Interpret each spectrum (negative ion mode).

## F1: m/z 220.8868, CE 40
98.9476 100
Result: Likely inorganic or metal-containing ion. Confidence 0.80. RT = 900 s

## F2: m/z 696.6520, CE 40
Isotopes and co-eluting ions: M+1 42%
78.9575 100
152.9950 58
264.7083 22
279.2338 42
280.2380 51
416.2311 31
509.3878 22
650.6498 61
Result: The ion is C43H86NO5-. Some main peaks are unassigned, so the spectrum may be mixed. RT = 902 s

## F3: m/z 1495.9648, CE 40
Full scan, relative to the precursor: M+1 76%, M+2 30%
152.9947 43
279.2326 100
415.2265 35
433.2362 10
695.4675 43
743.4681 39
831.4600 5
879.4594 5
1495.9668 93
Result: Ion C85H141O17P2-, likely [M-H]- of C85H142O17P2; structure open. Confidence 0.77. RT = 904 s.
Peaks:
- 279.2326: C18H31O2-
- 433.2362: C21H38O7P-
- 1495.9668: C85H141O17P2- (precursor)

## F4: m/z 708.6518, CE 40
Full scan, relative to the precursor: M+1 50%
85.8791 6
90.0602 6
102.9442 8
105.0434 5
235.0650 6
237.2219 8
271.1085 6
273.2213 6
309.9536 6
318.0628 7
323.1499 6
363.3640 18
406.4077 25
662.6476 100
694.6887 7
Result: The ion is C44H86NO5-. RT = 905 s

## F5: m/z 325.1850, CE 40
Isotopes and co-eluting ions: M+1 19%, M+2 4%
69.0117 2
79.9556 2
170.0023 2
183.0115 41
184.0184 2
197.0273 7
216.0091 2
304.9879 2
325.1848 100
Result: [M-H]- of C18H30O3S; a weak lead is 4-dodecan-6-ylbenzenesulfonic acid, CCCCCCC(CCCCC)c1ccc(S(=O)(=O)O)cc1 or something close to it. Class: Benzene and substituted derivatives. Confidence 0.52. RT = 909 s.
Peaks:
- 183.0115: C8H7O3S- (C10H22 lost)
- 197.0273: C9H9O3S- (C9H20 lost)
- 325.1848: C18H29O3S- (precursor)
Candidates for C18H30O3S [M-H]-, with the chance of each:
- 4-dodecan-3-ylbenzenesulfonic acid, CCCCCCCCCC(CC)c1ccc(S(=O)(=O)O)cc1: 0.30
- 4-dodecan-2-ylbenzenesulfonic acid, CCCCCCCCCCC(C)c1ccc(S(=O)(=O)O)cc1: 0.09
- 4-dodecan-6-ylbenzenesulfonic acid, CCCCCCC(CCCCC)c1ccc(S(=O)(=O)O)cc1: 0.03
- 4-(4,6,8-trimethylnonan-3-yl)benzenesulfonic acid, CCC(c1ccc(S(=O)(=O)O)cc1)C(C)CC(C)CC(C)C: 0.03
- not listed: 0.55

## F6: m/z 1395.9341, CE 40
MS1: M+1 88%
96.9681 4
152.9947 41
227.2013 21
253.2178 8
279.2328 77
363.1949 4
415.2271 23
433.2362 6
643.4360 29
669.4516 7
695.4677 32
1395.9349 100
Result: Best ion formula, uncertain: C77H137O17P2-. Confidence 0.53. RT = 909 s.
Peaks:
- 152.9947: C3H6O5P-
- 227.2013: C14H27O2-
- 253.2178: C16H29O2-
- 279.2328: C18H31O2-
- 363.1949: C17H32O6P-
- 415.2271: C28H31O3-
- 433.2362: C21H38O7P-
- 1395.9349: C77H137O17P2- (precursor)

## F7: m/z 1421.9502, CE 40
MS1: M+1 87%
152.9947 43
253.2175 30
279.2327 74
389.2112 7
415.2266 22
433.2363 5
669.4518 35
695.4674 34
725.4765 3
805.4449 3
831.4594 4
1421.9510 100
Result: Ion C79H139O17P2-, likely [M-H]- of C79H140O17P2; structure open. Confidence 0.71. RT = 914 s.
Peaks:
- 253.2175: C16H29O2-
- 279.2327: C18H31O2-
- 389.2112: C26H29O3-
- 415.2266: C28H31O3-
- 433.2363: C21H38O7P-
- 1421.9510: C79H139O17P2- (precursor)

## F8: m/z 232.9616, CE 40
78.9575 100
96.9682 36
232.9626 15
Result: Likely inorganic or metal-containing ion. Confidence 0.65. RT = 916 s

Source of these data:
Species: Mus musculus
Acquired on: Thermo Q Exactive Plus Orbitrap
Preparation in this study: Heart tissue two-phase lipid extraction, dried and resuspended in acetonitrile/isopropanol/water. CSH C18 UHPLC, Q Exactive Plus, positive and negative ESI, full MS plus data-dependent MS/MS.
Material: heart
Treatment: sham surgery (control)
Genotype: Fgf21 floxed control (wild type)
Time: 3 days post-surgery
Method: negative ion mode, reversed phase C18
Study: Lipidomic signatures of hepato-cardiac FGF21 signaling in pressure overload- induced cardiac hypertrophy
